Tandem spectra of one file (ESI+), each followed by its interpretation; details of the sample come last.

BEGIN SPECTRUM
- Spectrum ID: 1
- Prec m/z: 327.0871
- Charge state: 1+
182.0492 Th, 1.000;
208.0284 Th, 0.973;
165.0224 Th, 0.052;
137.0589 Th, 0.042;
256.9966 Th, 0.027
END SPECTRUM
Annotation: Fragments: 208.0284 C7H6N5OS+, 182.0492 C6H8N5S+, 165.0224 C6H5N4S+. C11H15N6O4S+; most likely C11H14N6O4S as [M+H]+. No structure assigned. Observed at 472 s.
Possible structures for C11H14N6O4S [M+H]+ (probability): CSc1nc(NC(=O)NC(C(=O)O)C(C)O)c2[nH]cnc2n1: 0.15 | other: 0.85

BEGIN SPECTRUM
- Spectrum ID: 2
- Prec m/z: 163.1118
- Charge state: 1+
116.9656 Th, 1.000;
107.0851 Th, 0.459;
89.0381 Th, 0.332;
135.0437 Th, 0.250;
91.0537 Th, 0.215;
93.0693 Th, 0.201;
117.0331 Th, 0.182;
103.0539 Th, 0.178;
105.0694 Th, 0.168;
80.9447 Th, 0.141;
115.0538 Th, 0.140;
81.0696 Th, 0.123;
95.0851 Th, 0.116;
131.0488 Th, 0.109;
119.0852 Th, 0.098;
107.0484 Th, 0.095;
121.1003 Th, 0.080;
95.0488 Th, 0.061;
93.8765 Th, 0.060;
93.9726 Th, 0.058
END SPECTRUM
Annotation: Tentative composition C11H15O+. The call may need more than this one scan. Observed at 473 s.

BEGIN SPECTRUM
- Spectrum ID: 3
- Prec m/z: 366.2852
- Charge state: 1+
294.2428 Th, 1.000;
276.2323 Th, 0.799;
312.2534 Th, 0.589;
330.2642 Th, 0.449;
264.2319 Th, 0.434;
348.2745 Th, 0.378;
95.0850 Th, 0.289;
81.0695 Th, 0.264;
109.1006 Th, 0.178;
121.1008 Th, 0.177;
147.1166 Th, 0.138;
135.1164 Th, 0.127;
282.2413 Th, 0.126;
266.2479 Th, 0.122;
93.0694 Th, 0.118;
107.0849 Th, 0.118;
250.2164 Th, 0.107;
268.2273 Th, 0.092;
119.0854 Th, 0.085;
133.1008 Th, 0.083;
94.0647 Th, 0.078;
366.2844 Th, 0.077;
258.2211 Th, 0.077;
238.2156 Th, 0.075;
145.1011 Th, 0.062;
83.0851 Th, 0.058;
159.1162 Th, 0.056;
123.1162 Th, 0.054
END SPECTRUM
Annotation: Losses from the precursor: 3 H2O to 312.2534. Assigned ions: 264.2319 C17H30NO+, 147.1166 C11H15+, 121.1008 C9H13+, 109.1006 C8H13+, 95.0850 C7H11+, 81.0695 C6H9+. C18H40NO6+; most likely C18H39NO6 as [M+H]+. No structure assigned. Observed at 473 s.

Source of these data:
Mass spectrometer: Orbitrap Fusion
Preparation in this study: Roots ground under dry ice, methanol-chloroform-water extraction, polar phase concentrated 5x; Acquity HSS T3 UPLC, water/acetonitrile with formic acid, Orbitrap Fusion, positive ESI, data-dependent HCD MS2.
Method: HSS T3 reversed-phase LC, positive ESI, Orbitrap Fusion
Run type: pooled QC
Data set: Sorghum Root Metabolomics
Tags: Sorghum, root, plant
MassIVE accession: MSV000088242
